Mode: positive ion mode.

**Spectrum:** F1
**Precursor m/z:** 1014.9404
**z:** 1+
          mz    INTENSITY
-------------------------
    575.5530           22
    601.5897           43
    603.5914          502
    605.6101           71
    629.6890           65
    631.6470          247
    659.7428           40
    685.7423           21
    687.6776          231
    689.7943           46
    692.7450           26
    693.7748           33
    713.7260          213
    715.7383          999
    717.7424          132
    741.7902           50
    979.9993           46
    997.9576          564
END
Tentative composition C65H124NO6+. A better scan would help confirm this. Observed at 4409 s.

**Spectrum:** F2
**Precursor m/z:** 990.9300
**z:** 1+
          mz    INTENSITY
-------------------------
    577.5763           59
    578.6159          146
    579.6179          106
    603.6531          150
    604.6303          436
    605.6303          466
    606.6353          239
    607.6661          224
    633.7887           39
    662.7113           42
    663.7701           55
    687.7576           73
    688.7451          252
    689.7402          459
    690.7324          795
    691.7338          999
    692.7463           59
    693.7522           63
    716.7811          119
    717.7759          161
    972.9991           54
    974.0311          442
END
Tentative composition C63H122NO6+. What was isolated is the M+2 isotope of that ion. Observed at 4412 s.

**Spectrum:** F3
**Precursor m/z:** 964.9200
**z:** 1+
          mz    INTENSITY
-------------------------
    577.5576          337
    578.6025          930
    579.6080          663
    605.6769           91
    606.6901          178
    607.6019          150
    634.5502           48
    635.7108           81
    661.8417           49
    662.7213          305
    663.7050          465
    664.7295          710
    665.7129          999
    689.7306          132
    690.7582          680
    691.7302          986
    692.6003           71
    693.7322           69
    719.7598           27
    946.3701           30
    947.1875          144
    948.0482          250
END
Tentative composition C61H120NO6+. What was isolated is the M+2 isotope of that ion. Observed at 4415 s.

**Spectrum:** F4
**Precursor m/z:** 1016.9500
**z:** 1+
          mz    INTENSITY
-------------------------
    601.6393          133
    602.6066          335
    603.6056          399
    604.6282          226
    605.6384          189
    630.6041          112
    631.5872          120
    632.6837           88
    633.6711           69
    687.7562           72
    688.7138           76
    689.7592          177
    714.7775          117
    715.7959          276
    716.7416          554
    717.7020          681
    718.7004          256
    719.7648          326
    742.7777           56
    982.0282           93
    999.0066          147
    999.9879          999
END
Tentative composition C65H124NO6+. What was isolated is the M+2 isotope of that ion. Observed at 4417 s.

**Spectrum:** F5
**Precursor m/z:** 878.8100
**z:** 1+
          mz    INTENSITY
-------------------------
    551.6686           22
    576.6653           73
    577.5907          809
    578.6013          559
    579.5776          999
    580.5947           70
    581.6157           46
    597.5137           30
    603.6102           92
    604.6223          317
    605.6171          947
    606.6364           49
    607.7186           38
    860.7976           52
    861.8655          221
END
Tentative composition C55H106NO6+. What was isolated is the M+2 isotope of that ion. Observed at 4418 s.

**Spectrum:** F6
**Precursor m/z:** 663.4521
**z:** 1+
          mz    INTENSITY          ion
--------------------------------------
    439.2039          140 C26H32O4P+
    495.2665          999 C30H40O4P+
    551.3289          619 C34H48O4P+
    607.3922          144 C38H56O4P+
END
[M+H]+ of C42H63O4P, probably Tris(2,4-di-tert-butylphenyl)phosphate, CC(C)(C)c1ccc(OP(=O)(Oc2ccc(C(C)(C)C)cc2C(C)(C)C)Oc2ccc(C(C)(C)C)cc2C(C)(C)C)c(C(C)(C)C)c1. Likely class: Organic phosphoric acids and derivatives. Observed at 4420 s.
Chance of each structure for C42H63O4P [M+H]+: Tris(2,4-di-tert-butylphenyl)phosphate, CC(C)(C)c1ccc(OP(=O)(Oc2ccc(C(C)(C)C)cc2C(C)(C)C)Oc2ccc(C(C)(C)C)cc2C(C)(C)C)c(C(C)(C)C)c1: 0.80; tris(3,5-ditert-butylphenyl) phosphate, CC(C)(C)c1cc(OP(=O)(Oc2cc(C(C)(C)C)cc(C(C)(C)C)c2)Oc2cc(C(C)(C)C)cc(C(C)(C)C)c2)cc(C(C)(C)C)c1: 0.04; none of these: 0.16

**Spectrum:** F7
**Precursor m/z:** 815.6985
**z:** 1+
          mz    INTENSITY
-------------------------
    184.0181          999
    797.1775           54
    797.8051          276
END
Tentative composition C47H96N2O6P+. A better scan would help confirm this. Observed at 4422 s.

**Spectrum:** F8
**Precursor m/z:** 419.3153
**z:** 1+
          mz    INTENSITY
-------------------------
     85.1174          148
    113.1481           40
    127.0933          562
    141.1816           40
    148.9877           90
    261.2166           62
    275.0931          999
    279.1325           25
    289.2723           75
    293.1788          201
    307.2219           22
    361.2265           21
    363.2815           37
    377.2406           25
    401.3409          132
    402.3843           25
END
Ion formula C26H43O4+; adduct and structure open. A better scan would help confirm this. Some main peaks are unassigned, so the spectrum may be mixed. Observed at 4424 s.

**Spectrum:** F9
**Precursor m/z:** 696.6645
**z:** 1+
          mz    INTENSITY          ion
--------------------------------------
    311.3438          145
    423.5133           47
    482.4258           36
    551.5704           35
    561.5420           34
    578.6448           35
    579.5078           54
    592.6122           41
    597.5298           46
    622.5670           44
    633.6238           68
    636.6100          103  C44H78NO+
    638.5810           75
    639.5623           36
    640.4175          148
    650.5114           68
    653.4782           41
    660.6392           60
    661.4502           50
    662.5902           73
    678.6535          999  C47H84NO+
    679.6034          326
END
Tentative composition C47H86NO2+. Observed at 4427 s.

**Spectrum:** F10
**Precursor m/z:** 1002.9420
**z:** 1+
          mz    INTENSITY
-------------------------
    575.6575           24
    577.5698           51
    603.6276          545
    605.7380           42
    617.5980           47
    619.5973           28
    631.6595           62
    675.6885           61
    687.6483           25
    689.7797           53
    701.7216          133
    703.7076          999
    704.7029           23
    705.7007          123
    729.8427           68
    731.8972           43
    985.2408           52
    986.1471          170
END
Tentative composition C64H124NO6+. Observed at 4431 s.

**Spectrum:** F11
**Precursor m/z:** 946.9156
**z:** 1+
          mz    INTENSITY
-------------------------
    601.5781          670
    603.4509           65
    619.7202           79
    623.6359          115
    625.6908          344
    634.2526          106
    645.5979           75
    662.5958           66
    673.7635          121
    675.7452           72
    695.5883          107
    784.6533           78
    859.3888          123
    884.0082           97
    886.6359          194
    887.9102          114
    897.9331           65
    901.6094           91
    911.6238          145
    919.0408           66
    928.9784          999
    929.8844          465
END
Tentative composition C61H120NO5+. A better scan would help confirm this. Observed at 4438 s.

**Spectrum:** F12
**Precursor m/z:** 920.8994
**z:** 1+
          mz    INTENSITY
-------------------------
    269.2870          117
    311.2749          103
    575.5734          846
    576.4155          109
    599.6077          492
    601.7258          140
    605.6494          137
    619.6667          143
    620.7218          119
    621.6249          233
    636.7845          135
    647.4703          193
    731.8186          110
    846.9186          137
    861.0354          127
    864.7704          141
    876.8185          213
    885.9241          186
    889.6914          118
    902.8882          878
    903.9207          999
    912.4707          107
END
Tentative composition C59H118NO5+. Observed at 4439 s.

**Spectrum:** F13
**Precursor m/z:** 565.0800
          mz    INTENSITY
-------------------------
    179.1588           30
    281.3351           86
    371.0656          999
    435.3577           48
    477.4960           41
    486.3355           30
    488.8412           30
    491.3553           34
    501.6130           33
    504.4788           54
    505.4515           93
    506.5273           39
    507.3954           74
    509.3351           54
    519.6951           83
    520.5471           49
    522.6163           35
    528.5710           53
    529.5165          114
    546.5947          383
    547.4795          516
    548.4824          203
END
Tentative composition C16H27N2O16P2+. A better scan would help confirm this. Observed at 4444 s.

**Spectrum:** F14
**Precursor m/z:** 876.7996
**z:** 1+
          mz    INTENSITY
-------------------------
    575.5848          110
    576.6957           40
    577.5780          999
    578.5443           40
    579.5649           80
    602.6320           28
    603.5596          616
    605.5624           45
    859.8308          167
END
Ion formula C55H106NO6+; adduct and structure open. A better scan would help confirm this. Observed at 4451 s.

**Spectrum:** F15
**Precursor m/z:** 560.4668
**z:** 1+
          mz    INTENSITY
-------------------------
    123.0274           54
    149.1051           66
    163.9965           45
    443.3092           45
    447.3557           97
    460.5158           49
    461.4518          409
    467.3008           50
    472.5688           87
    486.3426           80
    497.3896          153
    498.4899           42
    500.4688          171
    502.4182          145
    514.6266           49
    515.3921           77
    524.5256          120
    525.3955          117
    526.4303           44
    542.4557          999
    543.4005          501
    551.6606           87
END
Tentative composition C35H62NO4+. Observed at 4455 s.

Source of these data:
Organism or sample type: Mus musculus
Instrument: LTQ Orbitrap Velos
Study design: Mouse lungs were collected after infection with wild-type H7N9 influenza virus, mutant H7N9 viruses or mock inoculum. Lipidomics was measured at 1, 2, 4 and 7 days post infection to follow the host lipid response over time.
Sample: material: lung; time: 4 days; method: lipidomics LC-MS/MS positive mode, LTQ Orbitrap Velos
Project: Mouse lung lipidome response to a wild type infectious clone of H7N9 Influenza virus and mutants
